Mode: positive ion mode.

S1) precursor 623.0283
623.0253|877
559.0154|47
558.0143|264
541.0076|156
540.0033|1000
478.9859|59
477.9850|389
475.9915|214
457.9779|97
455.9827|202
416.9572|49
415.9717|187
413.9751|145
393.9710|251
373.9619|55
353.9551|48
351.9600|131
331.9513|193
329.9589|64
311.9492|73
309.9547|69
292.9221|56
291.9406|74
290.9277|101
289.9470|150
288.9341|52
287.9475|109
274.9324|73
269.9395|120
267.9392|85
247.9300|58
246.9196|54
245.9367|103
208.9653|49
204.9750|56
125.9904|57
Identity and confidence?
Candidate ion formulas, none certain: C27H15N2O14S+ (100% of fragment height). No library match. Eluted at 102 s.

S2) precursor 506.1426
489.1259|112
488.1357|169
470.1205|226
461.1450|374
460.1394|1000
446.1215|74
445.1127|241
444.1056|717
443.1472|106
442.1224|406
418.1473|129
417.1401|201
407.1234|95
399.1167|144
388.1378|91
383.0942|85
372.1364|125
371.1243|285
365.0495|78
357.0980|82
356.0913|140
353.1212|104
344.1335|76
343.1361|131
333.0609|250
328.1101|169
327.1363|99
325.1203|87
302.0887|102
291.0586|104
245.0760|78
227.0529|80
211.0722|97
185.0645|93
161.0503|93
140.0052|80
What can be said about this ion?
Precursor loses 2 H2O to 470.1205, CH2O2 + H2O to 442.1224. Candidate ion formulas, none certain: C22H24N3O11+ (92% of fragment height); C27H24NO9+ (92% of fragment height). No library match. Eluted at 131 s.

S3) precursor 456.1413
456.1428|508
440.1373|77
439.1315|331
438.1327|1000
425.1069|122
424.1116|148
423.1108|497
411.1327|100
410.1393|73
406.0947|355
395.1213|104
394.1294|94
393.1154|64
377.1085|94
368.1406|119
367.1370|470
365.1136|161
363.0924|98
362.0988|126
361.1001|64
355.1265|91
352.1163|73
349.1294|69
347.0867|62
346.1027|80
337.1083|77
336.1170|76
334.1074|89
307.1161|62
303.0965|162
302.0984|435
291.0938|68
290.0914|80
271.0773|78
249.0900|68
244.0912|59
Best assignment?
Candidate ion formulas, none certain: C22H22N3O8+ (94% of fragment height); C23H26N3O3S2+ (94% of fragment height). The first would be C22H21N3O8 as [M+H]+. If C22H22N3O8+: main product ions: 438.1327 C22H20N3O7+, 410.1393 C21H20N3O6+, 395.1213 C21H19N2O6+, 365.1136 C20H17N2O5+, 361.1001 C17H17N2O7+, 355.1265 C19H19N2O5+, 347.0867 C16H15N2O7+, 346.1027 C16H16N3O6+, 337.1083 C20H17O5+, 336.1170 C15H18N3O6+, 334.1074 C20H16NO4+, 303.0965 C15H15N2O5+, 302.0984 C11H16N3O7+, 291.0938 C21H11N2+, 290.0914 C17H12N3O2+, 271.0773 C19H11O2+, 249.0900 C17H13O2+, 244.0912 C9H14N3O5+. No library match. Eluted at 178 s.

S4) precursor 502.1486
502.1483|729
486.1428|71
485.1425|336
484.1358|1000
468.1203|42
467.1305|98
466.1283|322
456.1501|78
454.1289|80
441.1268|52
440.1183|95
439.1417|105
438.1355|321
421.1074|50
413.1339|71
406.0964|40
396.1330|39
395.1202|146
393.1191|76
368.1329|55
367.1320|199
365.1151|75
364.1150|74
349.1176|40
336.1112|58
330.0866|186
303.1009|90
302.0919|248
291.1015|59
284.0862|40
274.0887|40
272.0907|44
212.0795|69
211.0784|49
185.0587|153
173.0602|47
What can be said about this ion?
Best ion formula, uncertain: C28H24NO8+. Eluted at 187 s.
Peak assignments: 173.0602 C11H9O2+; 185.0587 C12H9O2+; 272.0907 C15H14NO4+; 291.1015 C19H15O3+; 303.1009 C20H15O3+ loss of C8H9NO5; 336.1112 C16H18NO7+ loss of C12H6O; 365.1151 C25H17O3+ loss of C3H7NO5; 367.1320 C25H19O3+ loss of C3H5NO5; 413.1339 C26H21O5+ loss of C2H3NO3; 421.1074 C27H17O5+ loss of CH7NO3; 438.1355 C27H20NO5+ loss of CH2O2 + H2O; 454.1289 C27H20NO6+ loss of CH4O2; 466.1283 C28H20NO6+ loss of 2 H2O; 484.1358 C28H22NO7+ loss of H2O; 502.1483 C28H24NO8+ precursor

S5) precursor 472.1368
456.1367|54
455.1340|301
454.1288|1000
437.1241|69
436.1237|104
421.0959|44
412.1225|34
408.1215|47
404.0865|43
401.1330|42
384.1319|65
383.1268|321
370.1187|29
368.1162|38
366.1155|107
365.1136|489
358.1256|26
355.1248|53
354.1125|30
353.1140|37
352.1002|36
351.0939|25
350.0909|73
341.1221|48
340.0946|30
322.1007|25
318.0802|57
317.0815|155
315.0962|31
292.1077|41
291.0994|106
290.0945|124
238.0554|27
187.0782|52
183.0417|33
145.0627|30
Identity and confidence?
Candidate ion formulas, none certain: C20H27NO10P+ (97% of fragment height). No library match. Eluted at 188 s.

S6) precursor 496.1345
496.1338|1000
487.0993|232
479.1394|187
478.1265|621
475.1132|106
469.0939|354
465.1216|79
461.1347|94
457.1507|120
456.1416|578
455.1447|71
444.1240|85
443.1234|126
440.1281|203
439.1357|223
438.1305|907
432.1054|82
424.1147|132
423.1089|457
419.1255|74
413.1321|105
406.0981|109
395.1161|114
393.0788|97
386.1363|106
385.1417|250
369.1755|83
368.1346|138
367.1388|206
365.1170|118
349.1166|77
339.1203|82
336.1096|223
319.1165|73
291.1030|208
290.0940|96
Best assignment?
Candidate ion formulas, none certain: C22H27NO10P+ (86% of fragment height); C22H23N3NaO9+ (85% of fragment height). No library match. Eluted at 197 s.

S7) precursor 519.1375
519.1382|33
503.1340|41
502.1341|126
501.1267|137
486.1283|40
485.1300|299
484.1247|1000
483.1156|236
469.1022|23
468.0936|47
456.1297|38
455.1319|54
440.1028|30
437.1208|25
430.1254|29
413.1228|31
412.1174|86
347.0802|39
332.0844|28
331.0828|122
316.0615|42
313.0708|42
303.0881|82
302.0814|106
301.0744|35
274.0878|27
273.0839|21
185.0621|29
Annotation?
Precursor loses H2O to 501.1267, 2 H2O to 483.1156. Formula: undetermined. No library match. Eluted at 208 s.

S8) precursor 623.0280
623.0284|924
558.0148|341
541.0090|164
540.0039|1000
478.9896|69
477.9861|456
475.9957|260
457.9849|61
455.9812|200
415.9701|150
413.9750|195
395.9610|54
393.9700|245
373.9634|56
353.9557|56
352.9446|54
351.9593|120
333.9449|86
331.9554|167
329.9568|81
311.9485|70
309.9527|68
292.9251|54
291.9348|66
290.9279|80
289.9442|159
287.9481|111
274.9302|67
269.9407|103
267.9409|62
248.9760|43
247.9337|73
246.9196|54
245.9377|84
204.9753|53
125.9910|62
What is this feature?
Candidate ion formulas, none certain: C27H15N2O14S+ (100% of fragment height). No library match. Eluted at 208 s.

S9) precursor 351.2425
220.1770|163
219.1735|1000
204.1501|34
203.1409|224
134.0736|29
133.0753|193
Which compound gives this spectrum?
Best ion formula, uncertain: C23H31N2O+. Eluted at 211 s.
Peak assignments: 133.0753 C8H9N2+; 203.1409 C14H19O+ loss of C9H12N2; 219.1735 C15H23O+ loss of C8H8N2

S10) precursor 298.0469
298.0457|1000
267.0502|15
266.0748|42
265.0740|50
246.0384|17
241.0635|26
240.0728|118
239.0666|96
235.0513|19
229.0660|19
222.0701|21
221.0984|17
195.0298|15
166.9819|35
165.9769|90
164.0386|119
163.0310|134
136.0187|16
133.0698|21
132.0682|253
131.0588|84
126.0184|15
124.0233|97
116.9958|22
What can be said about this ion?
Ion C15H12N3S2+, likely [M+H]+ of C15H11N3S2; structure open. Eluted at 212 s.
Peak assignments: 131.0588 C8H7N2+ loss of C7H5NS2; 163.0310 C8H7N2S+ loss of C7H5NS; 165.9769 C7H4NS2+ loss of C8H8N2; 266.0748 C15H12N3S+ loss of S; 298.0457 C15H12N3S2+ precursor

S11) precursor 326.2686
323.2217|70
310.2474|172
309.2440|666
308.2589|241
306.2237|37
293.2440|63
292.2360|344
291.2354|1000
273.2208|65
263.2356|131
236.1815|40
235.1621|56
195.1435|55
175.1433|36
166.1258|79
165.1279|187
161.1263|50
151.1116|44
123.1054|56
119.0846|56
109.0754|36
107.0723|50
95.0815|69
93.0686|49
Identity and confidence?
Best ion formula, uncertain: C19H36NO3+. Eluted at 233 s.

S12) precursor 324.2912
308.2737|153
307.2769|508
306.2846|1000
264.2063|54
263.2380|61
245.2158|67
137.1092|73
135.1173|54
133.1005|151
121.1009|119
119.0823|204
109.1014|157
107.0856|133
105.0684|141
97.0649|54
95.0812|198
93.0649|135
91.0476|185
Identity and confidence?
Best ion formula, uncertain: C20H38NO2+. Eluted at 286 s.

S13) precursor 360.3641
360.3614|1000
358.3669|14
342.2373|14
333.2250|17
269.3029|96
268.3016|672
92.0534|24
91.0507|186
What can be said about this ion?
Tentatively Cetalkonium, CCCCCCCCCCCCCCCC[N+](C)(C)Cc1ccccc1 or a related isomer (C25H46N, [M]+). Eluted at 287 s.
Peak assignments: 268.3016 C18H38N+ loss of C7H8; 360.3614 C25H46N+ precursor
Candidates for C25H46N [M]+, with the chance of each: Cetalkonium, CCCCCCCCCCCCCCCC[N+](C)(C)Cc1ccccc1, p=67%; not listed, p=33%

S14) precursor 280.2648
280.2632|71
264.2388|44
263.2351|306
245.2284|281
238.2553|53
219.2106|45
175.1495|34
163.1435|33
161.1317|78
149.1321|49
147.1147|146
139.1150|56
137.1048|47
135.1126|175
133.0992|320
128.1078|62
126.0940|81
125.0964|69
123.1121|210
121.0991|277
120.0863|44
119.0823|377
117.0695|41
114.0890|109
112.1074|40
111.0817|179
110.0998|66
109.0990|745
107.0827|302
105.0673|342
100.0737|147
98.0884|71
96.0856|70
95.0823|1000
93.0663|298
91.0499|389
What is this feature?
Ion formula C18H34NO+; adduct and structure open. A better scan would help confirm this. Much of the strong signal is not assigned to this ion. Eluted at 298 s.

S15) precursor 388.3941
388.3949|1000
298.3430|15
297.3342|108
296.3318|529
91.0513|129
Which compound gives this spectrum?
Candidate ion formulas, none certain: C27H50N+ (41% of fragment height). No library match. Eluted at 308 s.

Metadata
Instrument: microTOF LC
Preparation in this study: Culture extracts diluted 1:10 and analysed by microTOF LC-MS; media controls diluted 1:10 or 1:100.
Sample metadata: run type: standard; material: lugdunomycin
Study: Streptomyces species QL37 standards
